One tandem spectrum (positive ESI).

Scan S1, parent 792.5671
(184.0177 2776)
(385.2532 422)
(605.5783 1488)
(606.5883 1406)
(607.5855 10000)
(651.5903 718) C41H79O5+
(756.5883 1157)
(774.5468 5044)
(775.5814 733)
(792.5679 622) C42H83NO10P+ (precursor)
Probably PS 36:0, C42H82NO10P, as [M+H]+. A better scan would help confirm this. Estimated probability 0.81. Elutes at 25.3 min.

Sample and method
Source: Homo sapiens
Mass spectrometer: LTQ Orbitrap Velos
Preparation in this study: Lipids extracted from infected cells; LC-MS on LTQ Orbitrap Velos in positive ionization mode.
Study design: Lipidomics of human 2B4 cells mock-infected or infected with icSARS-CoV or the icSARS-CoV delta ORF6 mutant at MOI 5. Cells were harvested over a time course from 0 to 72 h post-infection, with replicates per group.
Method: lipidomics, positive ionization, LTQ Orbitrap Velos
Time: 72 h post-infection
Strain: 2B4
Treatment: mock infection
Material: cells
Dose: MOI 5
Data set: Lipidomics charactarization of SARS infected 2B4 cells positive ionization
